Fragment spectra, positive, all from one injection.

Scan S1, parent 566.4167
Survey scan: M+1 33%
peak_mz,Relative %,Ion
59.061,100.0,C2H7N2+
102.133,8.5,
365.890,9.5,
527.576,8.2,
Assignment: Best ion formula, uncertain: C31H56N3O6+. Eluted at 1.2 min. Collision energy 30.
Ranked candidates for C31H55N3O6 [M+H]+: Enocitabine, CCCCCCCCCCCCCCCCCCCCCC(=O)Nc1ccn(C2OC(CO)C(O)C2O)c(=O)n1, p=0.41 | other, p=0.59

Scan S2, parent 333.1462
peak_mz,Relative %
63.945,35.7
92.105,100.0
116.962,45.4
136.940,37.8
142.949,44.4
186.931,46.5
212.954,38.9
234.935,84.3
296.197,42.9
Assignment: Composition C17H26KO4+; not identified further. This ion alone may not settle the call. Much of the strong signal is not assigned to this ion. The spectrum may be mixed. Eluted at 0.4 min. Collision energy 30.

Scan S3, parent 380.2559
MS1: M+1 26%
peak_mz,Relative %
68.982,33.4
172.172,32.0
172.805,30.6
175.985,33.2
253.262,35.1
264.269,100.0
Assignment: Best ion formula, uncertain: C18H39NO5P+. Much of the strong signal is not assigned to this ion. Eluted at 1.0 min. Collision energy 30.

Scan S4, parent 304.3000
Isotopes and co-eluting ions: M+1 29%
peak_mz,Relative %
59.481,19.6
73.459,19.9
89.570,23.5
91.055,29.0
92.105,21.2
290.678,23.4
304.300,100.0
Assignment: Composition C21H38N+; not identified further. A better scan would help confirm this. Eluted at 1.4 min. Collision energy 30.

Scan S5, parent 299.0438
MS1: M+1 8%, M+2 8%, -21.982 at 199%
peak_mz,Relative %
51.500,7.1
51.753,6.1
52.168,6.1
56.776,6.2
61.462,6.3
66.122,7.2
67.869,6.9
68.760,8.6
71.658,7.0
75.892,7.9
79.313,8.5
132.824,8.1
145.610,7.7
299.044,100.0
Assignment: Best ion formula, uncertain: C8H17KN2NaO4S+. This ion alone may not settle the call. Eluted at 0.7 min. Collision energy 30.

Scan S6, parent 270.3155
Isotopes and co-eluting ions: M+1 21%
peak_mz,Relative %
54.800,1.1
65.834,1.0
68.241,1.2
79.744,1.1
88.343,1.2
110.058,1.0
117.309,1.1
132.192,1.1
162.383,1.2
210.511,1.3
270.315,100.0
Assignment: Best ion formula, uncertain: C18H40N+. A better scan would help confirm this. Eluted at 1.9 min. Collision energy 30.

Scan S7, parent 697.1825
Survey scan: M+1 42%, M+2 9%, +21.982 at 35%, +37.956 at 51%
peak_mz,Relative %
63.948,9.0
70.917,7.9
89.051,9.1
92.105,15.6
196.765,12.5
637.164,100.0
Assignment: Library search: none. Candidate ion formulas, none certain: C27H37O21+, score 0.09. Losses from the precursor: C2H4O2 to 637.164. Eluted at 0.4 min. Collision energy 30.

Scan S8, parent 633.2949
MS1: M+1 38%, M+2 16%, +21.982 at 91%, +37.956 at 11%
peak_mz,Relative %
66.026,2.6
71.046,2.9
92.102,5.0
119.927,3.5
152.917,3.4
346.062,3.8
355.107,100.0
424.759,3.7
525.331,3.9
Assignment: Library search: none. Candidate ion formulas, none certain: C30H49O12S+, score 0.08. Eluted at 0.6 min. Collision energy 30.

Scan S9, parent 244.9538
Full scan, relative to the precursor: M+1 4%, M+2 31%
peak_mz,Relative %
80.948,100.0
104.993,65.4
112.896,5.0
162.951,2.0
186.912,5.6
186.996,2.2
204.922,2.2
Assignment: Probably not a sample metabolite as such: salt cluster ion, C4H6O4ClNa4+. Eluted at 0.3 min. Collision energy 30.

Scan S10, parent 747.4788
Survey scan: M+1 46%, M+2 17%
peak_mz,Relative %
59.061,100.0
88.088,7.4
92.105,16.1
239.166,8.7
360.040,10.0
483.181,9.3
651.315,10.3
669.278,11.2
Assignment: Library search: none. Formula: undetermined. Eluted at 1.8 min. Collision energy 30.

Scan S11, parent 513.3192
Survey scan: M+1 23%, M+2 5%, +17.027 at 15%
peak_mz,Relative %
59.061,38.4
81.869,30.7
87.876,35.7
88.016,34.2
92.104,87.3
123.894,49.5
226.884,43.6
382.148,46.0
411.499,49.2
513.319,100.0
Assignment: Composition C26H50KO7+; not identified further. This ion alone may not settle the call. Much of the strong signal is not assigned to this ion. Eluted at 1.3 min. Collision energy 30.

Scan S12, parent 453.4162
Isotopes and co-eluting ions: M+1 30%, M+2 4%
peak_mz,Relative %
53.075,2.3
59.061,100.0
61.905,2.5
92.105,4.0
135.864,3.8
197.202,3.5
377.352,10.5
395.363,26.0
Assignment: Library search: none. Candidate ion formulas, none certain: C26H53N4O2+, score 0.34. Eluted at 0.8 min. Collision energy 30.

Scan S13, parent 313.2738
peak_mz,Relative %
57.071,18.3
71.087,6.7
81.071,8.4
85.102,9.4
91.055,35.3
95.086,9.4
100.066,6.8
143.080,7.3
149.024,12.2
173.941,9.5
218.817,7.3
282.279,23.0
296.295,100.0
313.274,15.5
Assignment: Best ion formula, uncertain: C19H37O3+. May be an in-source fragment. Much of the strong signal is not assigned to this ion. The spectrum may be mixed. Eluted at 1.7 min. Collision energy 30.

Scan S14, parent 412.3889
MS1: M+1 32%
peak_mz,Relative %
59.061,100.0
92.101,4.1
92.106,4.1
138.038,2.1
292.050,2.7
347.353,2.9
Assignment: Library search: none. Candidate ion formulas, none certain: C24H50N3O2+, score 0.28. Eluted at 2.0 min. Collision energy 30.

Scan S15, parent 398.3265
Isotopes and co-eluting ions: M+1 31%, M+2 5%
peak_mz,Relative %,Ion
85.029,100.0,C4H5O2+
92.100,12.6,
92.105,24.1,
98.924,10.2,
186.053,10.3,
362.322,12.3,
398.327,64.1,C23H44NO4+ precursor
Assignment: Best ion formula, uncertain: C23H44NO4+. Eluted at 1.3 min. Collision energy 30.

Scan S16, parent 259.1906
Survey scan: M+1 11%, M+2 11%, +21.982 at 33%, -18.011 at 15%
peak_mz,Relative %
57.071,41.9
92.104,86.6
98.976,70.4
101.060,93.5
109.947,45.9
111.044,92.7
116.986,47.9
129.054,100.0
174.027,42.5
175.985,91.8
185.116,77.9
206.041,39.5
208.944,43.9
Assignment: Tentatively dibutyladipate, CCCCOC(=O)CCCCC(=O)OCCCC or a related isomer (C14H26O4, [M+H]+). Much of the strong signal is not assigned to this ion. Eluted at 1.3 min. Collision energy 30.

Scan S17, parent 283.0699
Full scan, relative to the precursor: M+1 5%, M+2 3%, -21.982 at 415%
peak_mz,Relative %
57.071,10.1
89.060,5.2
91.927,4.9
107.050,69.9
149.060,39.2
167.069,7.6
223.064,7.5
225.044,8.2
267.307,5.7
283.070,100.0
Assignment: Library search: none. Formula: undetermined. Eluted at 0.7 min. Collision energy 30.

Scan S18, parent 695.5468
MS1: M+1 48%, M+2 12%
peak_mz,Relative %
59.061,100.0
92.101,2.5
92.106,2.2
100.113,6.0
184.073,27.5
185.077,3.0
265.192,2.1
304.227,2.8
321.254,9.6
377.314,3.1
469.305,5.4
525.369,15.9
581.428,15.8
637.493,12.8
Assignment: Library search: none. Formula: undetermined. Eluted at 1.9 min. Collision energy 30.

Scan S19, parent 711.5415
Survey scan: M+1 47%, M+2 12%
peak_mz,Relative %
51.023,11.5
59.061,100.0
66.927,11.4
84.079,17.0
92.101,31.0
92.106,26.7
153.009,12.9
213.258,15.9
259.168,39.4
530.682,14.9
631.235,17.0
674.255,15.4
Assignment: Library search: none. Formula: undetermined. Eluted at 1.9 min. Collision energy 30.

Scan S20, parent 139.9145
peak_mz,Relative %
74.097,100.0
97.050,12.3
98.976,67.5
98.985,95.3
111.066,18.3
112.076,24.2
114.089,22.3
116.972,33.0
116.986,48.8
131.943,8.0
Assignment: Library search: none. Formula: undetermined. The spectrum may be mixed. Eluted at 0.4 min. Collision energy 30.

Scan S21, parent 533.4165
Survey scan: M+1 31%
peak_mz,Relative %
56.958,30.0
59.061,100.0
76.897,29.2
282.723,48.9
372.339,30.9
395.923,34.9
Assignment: Best ion formula, uncertain: C28H57N2O7+. This ion alone may not settle the call. Much of the strong signal is not assigned to this ion. Eluted at 1.3 min. Collision energy 30.

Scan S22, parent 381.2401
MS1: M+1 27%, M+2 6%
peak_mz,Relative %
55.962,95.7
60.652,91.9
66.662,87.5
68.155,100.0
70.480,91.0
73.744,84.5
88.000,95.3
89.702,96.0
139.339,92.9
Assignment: Best ion formula, uncertain: C18H38O6P+. This ion alone may not settle the call. Much of the strong signal is not assigned to this ion. Eluted at 1.3 min. Collision energy 30.

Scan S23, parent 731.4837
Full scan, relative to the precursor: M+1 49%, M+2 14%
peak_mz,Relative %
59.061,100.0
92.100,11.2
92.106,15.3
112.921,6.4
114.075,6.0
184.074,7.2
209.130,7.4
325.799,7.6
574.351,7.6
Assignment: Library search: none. Candidate ion formulas, none certain: C41H67N2O9+, score 0.08. Eluted at 1.9 min. Collision energy 30.

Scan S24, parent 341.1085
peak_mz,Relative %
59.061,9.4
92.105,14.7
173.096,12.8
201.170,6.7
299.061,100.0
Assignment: Reads as siloxane background ion. A better scan would help confirm this. Eluted at 1.5 min. Collision energy 30.

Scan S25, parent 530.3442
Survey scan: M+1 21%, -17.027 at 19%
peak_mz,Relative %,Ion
58.915,22.3,
76.032,22.5,C6H4+•
92.051,24.8,
92.104,48.7,
170.154,100.0,C10H20NO+
206.075,21.4,
Assignment: Best ion formula, uncertain: C26H53KNO7+. This ion alone may not settle the call. Eluted at 1.2 min. Collision energy 30.

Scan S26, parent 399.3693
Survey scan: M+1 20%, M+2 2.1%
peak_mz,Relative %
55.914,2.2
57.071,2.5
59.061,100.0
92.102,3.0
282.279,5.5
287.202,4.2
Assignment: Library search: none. Candidate ion formulas, none certain: C22H47N4O2+, score 0.62. If right, neutral C22H46N4O2, [M+H]+. Eluted at 2.0 min. Collision energy 30.

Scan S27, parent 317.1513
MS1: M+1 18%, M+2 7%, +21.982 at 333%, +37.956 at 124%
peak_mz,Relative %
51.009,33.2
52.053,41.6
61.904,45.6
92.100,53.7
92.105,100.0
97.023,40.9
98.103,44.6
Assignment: Best ion formula, uncertain: C17H26KO3+. This ion alone may not settle the call. Much of the strong signal is not assigned to this ion. Eluted at 0.6 min. Collision energy 30.

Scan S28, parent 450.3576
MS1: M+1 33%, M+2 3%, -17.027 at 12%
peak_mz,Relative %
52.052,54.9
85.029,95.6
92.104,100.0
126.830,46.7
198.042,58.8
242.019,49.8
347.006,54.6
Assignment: Composition C27H48NO4+; not identified further. A better scan would help confirm this. Much of the strong signal is not assigned to this ion. Eluted at 1.6 min. Collision energy 30.

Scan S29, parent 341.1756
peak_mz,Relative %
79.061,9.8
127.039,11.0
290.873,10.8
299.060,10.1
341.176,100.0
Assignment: Best ion formula, uncertain: C21H25O4+. This ion alone may not settle the call. The spectrum may be mixed. Eluted at 0.6 min. Collision energy 30.

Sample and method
Species: Homo sapiens
MS platform: Thermo Q Exactive Orbitrap
Method: lipidomics, positive mode
Material: cultured CD34+-derived reticulocytes
Extract: MeOH:MeCN:H2O (5:3:2)
Title: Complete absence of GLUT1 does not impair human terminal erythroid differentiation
